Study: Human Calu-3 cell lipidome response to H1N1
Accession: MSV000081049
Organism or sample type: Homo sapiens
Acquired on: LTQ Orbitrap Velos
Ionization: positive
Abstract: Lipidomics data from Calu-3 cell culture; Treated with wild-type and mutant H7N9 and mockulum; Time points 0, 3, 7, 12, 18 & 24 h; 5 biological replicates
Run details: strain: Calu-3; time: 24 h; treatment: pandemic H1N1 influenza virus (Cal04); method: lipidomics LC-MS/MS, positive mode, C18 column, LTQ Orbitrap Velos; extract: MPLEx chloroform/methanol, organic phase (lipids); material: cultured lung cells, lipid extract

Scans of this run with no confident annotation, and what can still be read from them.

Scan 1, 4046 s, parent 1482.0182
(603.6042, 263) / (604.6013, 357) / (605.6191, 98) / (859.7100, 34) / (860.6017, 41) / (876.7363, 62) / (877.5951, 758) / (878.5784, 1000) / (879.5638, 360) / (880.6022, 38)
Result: Ion formula probably C81H150NaO17P2+. The selected precursor is its M+2 isotope peak.

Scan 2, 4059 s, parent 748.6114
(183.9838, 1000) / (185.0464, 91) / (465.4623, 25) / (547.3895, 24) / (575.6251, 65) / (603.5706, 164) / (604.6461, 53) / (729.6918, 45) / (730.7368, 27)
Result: Ion formula probably C45H82NO7+. A better scan would help confirm this. Much of the strong signal is not assigned to this ion.

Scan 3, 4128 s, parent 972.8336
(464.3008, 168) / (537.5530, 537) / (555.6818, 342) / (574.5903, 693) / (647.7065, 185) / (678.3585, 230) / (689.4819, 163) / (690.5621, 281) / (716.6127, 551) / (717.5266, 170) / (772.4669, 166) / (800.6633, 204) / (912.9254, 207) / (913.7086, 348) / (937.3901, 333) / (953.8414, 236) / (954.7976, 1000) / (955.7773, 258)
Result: Ion formula probably C57H115NO8P+. A better scan would help confirm this.

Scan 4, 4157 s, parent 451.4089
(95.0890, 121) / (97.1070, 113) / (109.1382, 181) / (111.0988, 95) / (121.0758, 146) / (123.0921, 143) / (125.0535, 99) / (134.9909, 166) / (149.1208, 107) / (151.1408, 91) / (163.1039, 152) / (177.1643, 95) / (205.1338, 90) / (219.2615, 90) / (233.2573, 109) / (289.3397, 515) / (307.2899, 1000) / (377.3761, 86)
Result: By mass alone: 123.0921 C7H11N2+, 121.0758 C7H9N2+.

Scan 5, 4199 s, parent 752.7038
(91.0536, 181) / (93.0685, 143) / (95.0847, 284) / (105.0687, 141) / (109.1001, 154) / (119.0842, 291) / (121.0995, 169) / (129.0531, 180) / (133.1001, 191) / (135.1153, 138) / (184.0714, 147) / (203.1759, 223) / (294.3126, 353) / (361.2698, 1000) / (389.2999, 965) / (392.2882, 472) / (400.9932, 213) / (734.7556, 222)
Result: By mass alone: 95.0847 C7H11+, 91.0536 C7H7+. Often a marker: 91.0536 (benzyl or tropylium); isomers are possible.

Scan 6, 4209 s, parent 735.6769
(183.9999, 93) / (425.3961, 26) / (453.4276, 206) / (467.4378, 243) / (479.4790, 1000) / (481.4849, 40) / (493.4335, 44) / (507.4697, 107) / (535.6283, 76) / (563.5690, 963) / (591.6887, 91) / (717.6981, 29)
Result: Ion formula probably C47H92O3P+. Estimated probability 0.74.

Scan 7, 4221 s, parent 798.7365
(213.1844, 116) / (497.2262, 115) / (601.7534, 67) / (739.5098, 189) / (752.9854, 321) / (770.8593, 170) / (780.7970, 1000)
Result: Ion formula probably C49H98NO6+. The selected precursor is its M+2 isotope peak.

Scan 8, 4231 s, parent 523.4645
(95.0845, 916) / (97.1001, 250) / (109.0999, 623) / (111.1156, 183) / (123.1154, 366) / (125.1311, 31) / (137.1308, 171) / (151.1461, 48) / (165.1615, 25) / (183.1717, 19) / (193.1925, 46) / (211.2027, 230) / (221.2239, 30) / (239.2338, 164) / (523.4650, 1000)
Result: Ion formula probably C33H61O4+. The selected precursor is its M+2 isotope peak.

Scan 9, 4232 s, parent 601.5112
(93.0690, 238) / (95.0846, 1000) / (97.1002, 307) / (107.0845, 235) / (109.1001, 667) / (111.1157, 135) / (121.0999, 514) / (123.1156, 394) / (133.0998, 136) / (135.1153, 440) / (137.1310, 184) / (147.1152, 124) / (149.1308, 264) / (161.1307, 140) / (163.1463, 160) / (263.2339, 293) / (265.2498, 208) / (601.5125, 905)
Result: By mass alone: 95.0846 C7H11+, 93.0690 C7H9+.

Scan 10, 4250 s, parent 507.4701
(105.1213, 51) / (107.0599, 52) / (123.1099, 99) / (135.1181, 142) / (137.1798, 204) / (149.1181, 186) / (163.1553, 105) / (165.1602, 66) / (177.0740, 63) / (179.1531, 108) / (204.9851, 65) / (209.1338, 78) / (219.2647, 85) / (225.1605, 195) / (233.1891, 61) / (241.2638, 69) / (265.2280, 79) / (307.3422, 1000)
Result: By mass alone: 163.1553 C6H19N4O+, 107.0599 C6H7N2+.

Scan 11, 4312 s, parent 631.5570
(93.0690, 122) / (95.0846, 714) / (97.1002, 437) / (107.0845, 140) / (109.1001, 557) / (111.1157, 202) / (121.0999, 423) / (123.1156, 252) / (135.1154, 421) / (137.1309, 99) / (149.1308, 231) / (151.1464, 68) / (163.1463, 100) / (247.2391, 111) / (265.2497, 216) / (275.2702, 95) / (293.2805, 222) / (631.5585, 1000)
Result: By mass alone: 95.0846 C7H11+, 93.0690 C7H9+.

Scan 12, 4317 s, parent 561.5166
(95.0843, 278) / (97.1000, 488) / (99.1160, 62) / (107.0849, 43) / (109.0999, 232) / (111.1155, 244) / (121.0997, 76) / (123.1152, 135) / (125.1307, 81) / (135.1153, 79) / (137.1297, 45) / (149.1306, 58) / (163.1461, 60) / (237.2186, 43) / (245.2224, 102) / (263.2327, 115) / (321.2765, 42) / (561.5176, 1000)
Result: By mass alone: 107.0849 C8H11+, 99.1160 C7H15+.

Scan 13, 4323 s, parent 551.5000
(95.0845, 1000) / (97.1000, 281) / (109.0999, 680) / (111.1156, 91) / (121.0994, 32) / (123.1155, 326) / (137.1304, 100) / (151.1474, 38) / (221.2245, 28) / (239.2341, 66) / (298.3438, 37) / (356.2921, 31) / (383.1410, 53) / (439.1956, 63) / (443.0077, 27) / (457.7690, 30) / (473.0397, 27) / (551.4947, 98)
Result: Ion formula probably C35H67O4+. A better scan would help confirm this.

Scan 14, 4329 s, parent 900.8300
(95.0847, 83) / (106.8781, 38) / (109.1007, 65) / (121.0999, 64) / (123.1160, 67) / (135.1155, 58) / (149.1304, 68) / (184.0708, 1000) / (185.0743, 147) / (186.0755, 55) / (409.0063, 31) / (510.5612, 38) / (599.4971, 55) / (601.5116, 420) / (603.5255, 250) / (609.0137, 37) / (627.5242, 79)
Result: By mass alone: 123.1160 C9H15+, 109.1007 C8H13+, 95.0847 C7H11+.

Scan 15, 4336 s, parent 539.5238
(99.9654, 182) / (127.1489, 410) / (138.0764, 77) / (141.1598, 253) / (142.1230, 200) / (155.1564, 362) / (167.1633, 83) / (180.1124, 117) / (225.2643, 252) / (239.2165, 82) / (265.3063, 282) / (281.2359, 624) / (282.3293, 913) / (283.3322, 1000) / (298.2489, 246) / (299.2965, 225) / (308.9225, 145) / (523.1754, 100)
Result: By mass alone: 142.1230 C8H16NO+, 127.1489 C9H19+.
